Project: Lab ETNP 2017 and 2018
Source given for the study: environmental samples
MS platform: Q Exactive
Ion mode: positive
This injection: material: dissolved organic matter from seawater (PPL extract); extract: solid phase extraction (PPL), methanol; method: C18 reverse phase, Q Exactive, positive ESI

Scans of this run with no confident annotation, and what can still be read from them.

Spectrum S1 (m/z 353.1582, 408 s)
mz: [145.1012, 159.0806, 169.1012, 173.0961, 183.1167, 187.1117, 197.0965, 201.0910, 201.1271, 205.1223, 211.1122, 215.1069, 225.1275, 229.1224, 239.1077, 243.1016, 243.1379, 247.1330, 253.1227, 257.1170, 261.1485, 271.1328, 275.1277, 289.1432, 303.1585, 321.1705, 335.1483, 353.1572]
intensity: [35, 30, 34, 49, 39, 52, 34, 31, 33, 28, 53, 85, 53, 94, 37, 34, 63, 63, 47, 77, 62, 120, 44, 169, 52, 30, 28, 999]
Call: Precursor loses H2O to 335.1483. Fragments with one fitting formula: 169.1012 C13H13+.

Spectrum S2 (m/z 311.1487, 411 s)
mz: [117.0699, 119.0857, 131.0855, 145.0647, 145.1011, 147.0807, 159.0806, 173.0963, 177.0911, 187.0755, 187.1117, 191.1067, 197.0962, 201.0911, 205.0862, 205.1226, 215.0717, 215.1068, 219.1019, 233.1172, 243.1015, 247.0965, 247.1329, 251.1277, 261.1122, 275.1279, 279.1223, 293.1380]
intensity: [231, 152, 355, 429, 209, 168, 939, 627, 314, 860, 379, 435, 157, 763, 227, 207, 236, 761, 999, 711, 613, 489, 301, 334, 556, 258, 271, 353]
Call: Tentative composition C16H23O6+. A better scan would help confirm this.
Peak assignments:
  m/z 293.1380 C16H21O5+
  m/z 279.1223 C15H19O5+
  m/z 275.1279 C16H19O4+
  m/z 261.1122 C15H17O4+
  m/z 251.1277 C14H19O4+
  m/z 247.1329 C15H19O3+
  m/z 247.0965 C14H15O4+
  m/z 243.1015 C15H15O3+
  m/z 233.1172 C14H17O3+
  m/z 219.1019 C13H15O3+
  m/z 215.1068 C14H15O2+
  m/z 205.1226 C13H17O2+
  m/z 205.0862 C12H13O3+
  m/z 201.0911 C13H13O2+
  m/z 197.0962 C14H13O+
  m/z 191.1067 C12H15O2+
  m/z 187.1117 C13H15O+
  m/z 177.0911 C11H13O2+
  m/z 173.0963 C12H13O+
  m/z 159.0806 C11H11O+
  m/z 147.0807 C10H11O+
  m/z 145.0647 C10H9O+
  m/z 131.0855 C10H11+
  m/z 119.0857 C9H11+
  m/z 117.0699 C9H9+

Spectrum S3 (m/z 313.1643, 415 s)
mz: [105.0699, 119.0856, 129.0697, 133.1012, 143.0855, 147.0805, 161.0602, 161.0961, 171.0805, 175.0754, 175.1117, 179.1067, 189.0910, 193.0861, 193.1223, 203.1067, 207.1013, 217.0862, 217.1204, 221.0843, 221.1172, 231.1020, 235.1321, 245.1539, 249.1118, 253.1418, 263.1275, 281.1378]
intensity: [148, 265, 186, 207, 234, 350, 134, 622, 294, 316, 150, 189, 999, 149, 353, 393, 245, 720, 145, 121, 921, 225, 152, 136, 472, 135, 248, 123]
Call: Likely formula C16H24O6 ([M+H]+, ion C16H25O6+).
Peak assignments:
  m/z 281.1378 C15H21O5+
  m/z 263.1275 C15H19O4+
  m/z 249.1118 C14H17O4+
  m/z 235.1321 C14H19O3+
  m/z 231.1020 C14H15O3+
  m/z 221.1172 C13H17O3+
  m/z 217.0862 C13H13O3+
  m/z 207.1013 C12H15O3+
  m/z 203.1067 C13H15O2+
  m/z 193.1223 C12H17O2+
  m/z 193.0861 C11H13O3+
  m/z 179.1067 C11H15O2+
  m/z 175.1117 C12H15O+
  m/z 171.0805 C12H11O+
  m/z 161.0961 C11H13O+
  m/z 161.0602 C10H9O2+
  m/z 147.0805 C10H11O+
  m/z 143.0855 C11H11+
  m/z 133.1012 C10H13+
  m/z 129.0697 C10H9+
  m/z 119.0856 C9H11+
  m/z 105.0699 C8H9+

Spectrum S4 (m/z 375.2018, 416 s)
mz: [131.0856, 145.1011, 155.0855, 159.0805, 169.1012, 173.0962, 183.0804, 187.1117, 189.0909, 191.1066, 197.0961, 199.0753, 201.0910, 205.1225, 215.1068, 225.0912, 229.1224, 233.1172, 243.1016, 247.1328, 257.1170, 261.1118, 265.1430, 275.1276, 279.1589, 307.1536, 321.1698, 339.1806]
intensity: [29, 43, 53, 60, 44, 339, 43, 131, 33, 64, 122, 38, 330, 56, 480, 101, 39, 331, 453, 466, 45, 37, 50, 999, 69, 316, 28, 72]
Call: Likely formula C18H30O8 ([M+H]+, ion C18H31O8+).
Peak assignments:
  m/z 339.1806 C18H27O6+
  m/z 307.1536 C17H23O5+
  m/z 279.1589 C16H23O4+
  m/z 275.1276 C16H19O4+
  m/z 265.1430 C15H21O4+
  m/z 257.1170 C16H17O3+
  m/z 247.1328 C15H19O3+
  m/z 243.1016 C15H15O3+
  m/z 205.1225 C13H17O2+
  m/z 201.0910 C13H13O2+
  m/z 197.0961 C14H13O+
  m/z 191.1066 C12H15O2+
  m/z 187.1117 C13H15O+
  m/z 183.0804 C13H11O+
  m/z 173.0962 C12H13O+
  m/z 169.1012 C13H13+
  m/z 159.0805 C11H11O+
  m/z 155.0855 C12H11+

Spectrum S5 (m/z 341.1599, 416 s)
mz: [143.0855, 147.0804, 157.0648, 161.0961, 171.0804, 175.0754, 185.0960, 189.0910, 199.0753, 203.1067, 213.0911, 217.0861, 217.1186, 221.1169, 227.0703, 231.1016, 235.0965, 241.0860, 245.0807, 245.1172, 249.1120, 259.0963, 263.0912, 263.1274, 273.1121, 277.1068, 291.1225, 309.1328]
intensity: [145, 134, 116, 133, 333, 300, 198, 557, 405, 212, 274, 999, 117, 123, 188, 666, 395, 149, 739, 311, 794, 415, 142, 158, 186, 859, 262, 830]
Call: Likely formula C17H24O7 ([M+H]+, ion C17H25O7+).
Peak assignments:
  m/z 309.1328 C16H21O6+
  m/z 291.1225 C16H19O5+
  m/z 277.1068 C15H17O5+
  m/z 273.1121 C16H17O4+
  m/z 263.1274 C15H19O4+
  m/z 263.0912 C14H15O5+
  m/z 259.0963 C15H15O4+
  m/z 249.1120 C14H17O4+
  m/z 245.1172 C15H17O3+
  m/z 245.0807 C14H13O4+
  m/z 241.0860 C15H13O3+
  m/z 235.0965 C13H15O4+
  m/z 231.1016 C14H15O3+
  m/z 227.0703 C14H11O3+
  m/z 221.1169 C13H17O3+
  m/z 213.0911 C14H13O2+
  m/z 203.1067 C13H15O2+
  m/z 189.0910 C12H13O2+
  m/z 185.0960 C13H13O+
  m/z 175.0754 C11H11O2+
  m/z 171.0804 C12H11O+
  m/z 161.0961 C11H13O+
  m/z 157.0648 C11H9O+
  m/z 147.0804 C10H11O+
  m/z 143.0855 C11H11+

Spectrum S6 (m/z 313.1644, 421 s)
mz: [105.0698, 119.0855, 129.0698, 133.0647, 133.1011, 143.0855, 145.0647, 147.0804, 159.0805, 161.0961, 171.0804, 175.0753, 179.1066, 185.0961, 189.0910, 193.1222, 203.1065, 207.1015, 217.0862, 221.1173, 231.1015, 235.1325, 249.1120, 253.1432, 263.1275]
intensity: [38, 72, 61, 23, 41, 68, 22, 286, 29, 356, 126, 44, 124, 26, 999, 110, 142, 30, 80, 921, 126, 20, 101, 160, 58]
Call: Likely formula C16H24O6 ([M+H]+, ion C16H25O6+).
Peak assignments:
  m/z 263.1275 C15H19O4+
  m/z 253.1432 C14H21O4+
  m/z 249.1120 C14H17O4+
  m/z 231.1015 C14H15O3+
  m/z 221.1173 C13H17O3+
  m/z 217.0862 C13H13O3+
  m/z 203.1065 C13H15O2+
  m/z 193.1222 C12H17O2+
  m/z 179.1066 C11H15O2+
  m/z 171.0804 C12H11O+
  m/z 161.0961 C11H13O+
  m/z 147.0804 C10H11O+
  m/z 143.0855 C11H11+
  m/z 133.1011 C10H13+
  m/z 129.0698 C10H9+
  m/z 119.0855 C9H11+

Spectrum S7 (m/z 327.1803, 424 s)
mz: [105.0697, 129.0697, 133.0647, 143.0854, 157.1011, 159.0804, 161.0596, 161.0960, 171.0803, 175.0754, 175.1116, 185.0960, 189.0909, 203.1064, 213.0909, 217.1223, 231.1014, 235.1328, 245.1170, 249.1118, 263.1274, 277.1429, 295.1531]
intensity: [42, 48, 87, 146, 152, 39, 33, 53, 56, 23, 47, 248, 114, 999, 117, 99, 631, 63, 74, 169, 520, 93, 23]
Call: Likely formula C17H26O6 ([M+H]+, ion C17H27O6+).
Peak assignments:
  m/z 277.1429 C16H21O4+
  m/z 263.1274 C15H19O4+
  m/z 249.1118 C14H17O4+
  m/z 245.1170 C15H17O3+
  m/z 235.1328 C14H19O3+
  m/z 231.1014 C14H15O3+
  m/z 217.1223 C14H17O2+
  m/z 213.0909 C14H13O2+
  m/z 175.1116 C12H15O+
  m/z 171.0803 C12H11O+
  m/z 161.0960 C11H13O+
  m/z 157.1011 C12H13+
  m/z 143.0854 C11H11+
  m/z 133.0647 C9H9O+
  m/z 129.0697 C10H9+
  m/z 105.0697 C8H9+

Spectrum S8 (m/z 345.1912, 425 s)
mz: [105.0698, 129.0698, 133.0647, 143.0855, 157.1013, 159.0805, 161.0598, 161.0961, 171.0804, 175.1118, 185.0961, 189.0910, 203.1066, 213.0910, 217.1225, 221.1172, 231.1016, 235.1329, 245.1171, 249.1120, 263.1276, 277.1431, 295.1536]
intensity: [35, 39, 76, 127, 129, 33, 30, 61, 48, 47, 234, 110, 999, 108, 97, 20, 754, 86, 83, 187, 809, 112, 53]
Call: Likely formula C17H28O7 ([M+H]+, ion C17H29O7+).
Peak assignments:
  m/z 295.1536 C16H23O5+
  m/z 277.1431 C16H21O4+
  m/z 263.1276 C15H19O4+
  m/z 249.1120 C14H17O4+
  m/z 245.1171 C15H17O3+
  m/z 235.1329 C14H19O3+
  m/z 231.1016 C14H15O3+
  m/z 217.1225 C14H17O2+
  m/z 213.0910 C14H13O2+
  m/z 189.0910 C12H13O2+
  m/z 185.0961 C13H13O+
  m/z 175.1118 C12H15O+
  m/z 171.0804 C12H11O+
  m/z 161.0961 C11H13O+
  m/z 157.1013 C12H13+
  m/z 143.0855 C11H11+
  m/z 133.0647 C9H9O+

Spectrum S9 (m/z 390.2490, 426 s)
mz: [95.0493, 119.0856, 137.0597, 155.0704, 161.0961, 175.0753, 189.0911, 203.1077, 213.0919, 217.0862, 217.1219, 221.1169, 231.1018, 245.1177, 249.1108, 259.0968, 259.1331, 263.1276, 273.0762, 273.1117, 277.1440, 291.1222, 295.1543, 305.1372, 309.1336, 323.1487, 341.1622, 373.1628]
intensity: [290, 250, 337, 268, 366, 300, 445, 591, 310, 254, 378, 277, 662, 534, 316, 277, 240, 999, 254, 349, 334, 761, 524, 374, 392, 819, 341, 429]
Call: Fragments with one fitting formula: 155.0704 C8H11O3+, 119.0856 C9H11+, 95.0493 C6H7O+.

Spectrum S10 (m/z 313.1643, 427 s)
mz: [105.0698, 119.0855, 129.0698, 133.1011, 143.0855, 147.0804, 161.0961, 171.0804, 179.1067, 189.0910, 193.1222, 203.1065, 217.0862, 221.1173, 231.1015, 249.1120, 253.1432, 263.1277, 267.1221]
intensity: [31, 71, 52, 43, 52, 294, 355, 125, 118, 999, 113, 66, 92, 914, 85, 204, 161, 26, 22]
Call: Likely formula C16H24O6 ([M+H]+, ion C16H25O6+).
Peak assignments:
  m/z 253.1432 C14H21O4+
  m/z 249.1120 C14H17O4+
  m/z 231.1015 C14H15O3+
  m/z 221.1173 C13H17O3+
  m/z 217.0862 C13H13O3+
  m/z 203.1065 C13H15O2+
  m/z 193.1222 C12H17O2+
  m/z 179.1067 C11H15O2+
  m/z 171.0804 C12H11O+
  m/z 161.0961 C11H13O+
  m/z 147.0804 C10H11O+
  m/z 143.0855 C11H11+
  m/z 133.1011 C10H13+
  m/z 129.0698 C10H9+
  m/z 119.0855 C9H11+

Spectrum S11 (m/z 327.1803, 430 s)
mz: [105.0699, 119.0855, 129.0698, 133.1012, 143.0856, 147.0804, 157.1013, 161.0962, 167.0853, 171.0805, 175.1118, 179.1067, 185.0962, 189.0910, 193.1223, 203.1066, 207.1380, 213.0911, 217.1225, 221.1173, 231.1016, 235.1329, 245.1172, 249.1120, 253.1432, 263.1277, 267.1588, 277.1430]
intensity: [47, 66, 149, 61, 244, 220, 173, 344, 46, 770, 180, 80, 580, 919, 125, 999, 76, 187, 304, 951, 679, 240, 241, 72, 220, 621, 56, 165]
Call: Likely formula C17H26O6 ([M+H]+, ion C17H27O6+).
Peak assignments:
  m/z 277.1430 C16H21O4+
  m/z 267.1588 C15H23O4+
  m/z 263.1277 C15H19O4+
  m/z 253.1432 C14H21O4+
  m/z 249.1120 C14H17O4+
  m/z 245.1172 C15H17O3+
  m/z 235.1329 C14H19O3+
  m/z 231.1016 C14H15O3+
  m/z 221.1173 C13H17O3+
  m/z 217.1225 C14H17O2+
  m/z 213.0911 C14H13O2+
  m/z 207.1380 C13H19O2+
  m/z 193.1223 C12H17O2+
  m/z 179.1067 C11H15O2+
  m/z 175.1118 C12H15O+
  m/z 171.0805 C12H11O+
  m/z 167.0853 C13H11+
  m/z 161.0962 C11H13O+
  m/z 157.1013 C12H13+
  m/z 147.0804 C10H11O+
  m/z 143.0856 C11H11+
  m/z 133.1012 C10H13+
  m/z 129.0698 C10H9+
  m/z 119.0855 C9H11+
  m/z 105.0699 C8H9+

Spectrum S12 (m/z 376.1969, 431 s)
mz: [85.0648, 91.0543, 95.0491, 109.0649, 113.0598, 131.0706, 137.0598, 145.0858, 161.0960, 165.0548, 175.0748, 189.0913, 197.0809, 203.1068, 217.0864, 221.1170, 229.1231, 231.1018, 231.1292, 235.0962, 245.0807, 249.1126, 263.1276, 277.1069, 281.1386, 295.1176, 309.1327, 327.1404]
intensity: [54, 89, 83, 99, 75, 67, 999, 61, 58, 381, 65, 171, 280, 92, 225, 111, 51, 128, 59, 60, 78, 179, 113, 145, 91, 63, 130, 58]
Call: Tentative composition C17H30NO8+.
Candidates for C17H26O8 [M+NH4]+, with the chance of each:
  COc1cc(CCC(O)CC2OC(CO)C(O)C(O)C2O)ccc1O: 7%
  COc1cc(CCC(C)O)ccc1OC1OC(CO)C(O)C(O)C1O: 4%
  COC(=O)CC1C(OC(C)=O)CC(OC2CCCCO2)C1C(=O)OC: 3%
  other: 86%
Peak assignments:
  m/z 309.1327 C16H21O6+
  m/z 295.1176 C15H19O6+
  m/z 281.1386 C15H21O5+
  m/z 277.1069 C15H17O5+
  m/z 263.1276 C15H19O4+
  m/z 249.1126 C14H17O4+
  m/z 245.0807 C14H13O4+
  m/z 231.1018 C14H15O3+
  m/z 229.1231 C15H17O2+
  m/z 203.1068 C13H15O2+
  m/z 197.0809 C10H13O4+
  m/z 189.0913 C12H13O2+
  m/z 175.0748 C11H11O2+
  m/z 165.0548 C9H9O3+
  m/z 161.0960 C11H13O+
  m/z 137.0598 C8H9O2+
  m/z 131.0706 C6H11O3+
  m/z 113.0598 C6H9O2+
  m/z 109.0649 C7H9O+
  m/z 95.0491 C6H7O+
  m/z 91.0543 C7H7+
  m/z 85.0648 C5H9O+

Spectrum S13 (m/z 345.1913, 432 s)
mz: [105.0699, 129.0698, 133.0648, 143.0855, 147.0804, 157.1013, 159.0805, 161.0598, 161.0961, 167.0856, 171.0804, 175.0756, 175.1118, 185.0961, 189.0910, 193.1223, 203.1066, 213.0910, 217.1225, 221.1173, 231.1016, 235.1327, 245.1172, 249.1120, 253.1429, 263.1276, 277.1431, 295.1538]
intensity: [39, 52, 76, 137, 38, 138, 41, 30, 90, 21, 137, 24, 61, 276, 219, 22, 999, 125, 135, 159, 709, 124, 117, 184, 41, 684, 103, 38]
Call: Likely formula C17H28O7 ([M+H]+, ion C17H29O7+).
Peak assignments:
  m/z 277.1431 C16H21O4+
  m/z 263.1276 C15H19O4+
  m/z 253.1429 C14H21O4+
  m/z 249.1120 C14H17O4+
  m/z 245.1172 C15H17O3+
  m/z 235.1327 C14H19O3+
  m/z 231.1016 C14H15O3+
  m/z 217.1225 C14H17O2+
  m/z 213.0910 C14H13O2+
  m/z 189.0910 C12H13O2+
  m/z 185.0961 C13H13O+
  m/z 175.1118 C12H15O+
  m/z 171.0804 C12H11O+
  m/z 161.0961 C11H13O+
  m/z 159.0805 C11H11O+
  m/z 157.1013 C12H13+
  m/z 143.0855 C11H11+
  m/z 133.0648 C9H9O+
  m/z 129.0698 C10H9+

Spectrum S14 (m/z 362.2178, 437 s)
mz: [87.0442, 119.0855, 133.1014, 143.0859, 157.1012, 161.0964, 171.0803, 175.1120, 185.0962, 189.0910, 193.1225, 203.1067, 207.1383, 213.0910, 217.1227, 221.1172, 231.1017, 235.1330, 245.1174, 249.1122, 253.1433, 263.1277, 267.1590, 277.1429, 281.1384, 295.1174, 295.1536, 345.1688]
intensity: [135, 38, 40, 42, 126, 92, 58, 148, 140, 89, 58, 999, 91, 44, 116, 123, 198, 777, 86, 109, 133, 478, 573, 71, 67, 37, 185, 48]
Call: Likely formula C17H28O7 ([M+NH4]+, ion C17H32NO7+).
Peak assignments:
  m/z 295.1536 C16H23O5+
  m/z 281.1384 C15H21O5+
  m/z 277.1429 C16H21O4+
  m/z 267.1590 C15H23O4+
  m/z 263.1277 C15H19O4+
  m/z 253.1433 C14H21O4+
  m/z 249.1122 C14H17O4+
  m/z 245.1174 C15H17O3+
  m/z 235.1330 C14H19O3+
  m/z 231.1017 C14H15O3+
  m/z 217.1227 C14H17O2+
  m/z 193.1225 C12H17O2+
  m/z 189.0910 C12H13O2+
  m/z 185.0962 C13H13O+
  m/z 175.1120 C12H15O+
  m/z 171.0803 C12H11O+
  m/z 161.0964 C11H13O+
  m/z 157.1012 C12H13+
  m/z 143.0859 C11H11+
  m/z 133.1014 C10H13+
  m/z 87.0442 C4H7O2+

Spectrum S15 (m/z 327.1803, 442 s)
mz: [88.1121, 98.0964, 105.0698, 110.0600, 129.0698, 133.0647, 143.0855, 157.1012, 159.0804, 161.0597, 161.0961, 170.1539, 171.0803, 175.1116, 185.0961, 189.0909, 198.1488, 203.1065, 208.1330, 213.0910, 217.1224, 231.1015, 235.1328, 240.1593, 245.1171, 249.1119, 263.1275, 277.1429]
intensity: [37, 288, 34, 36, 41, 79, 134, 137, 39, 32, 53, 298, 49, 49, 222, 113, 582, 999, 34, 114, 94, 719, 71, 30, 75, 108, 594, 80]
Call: Tentative composition C17H27O6+. Some main peaks are unassigned, so the spectrum may be mixed.
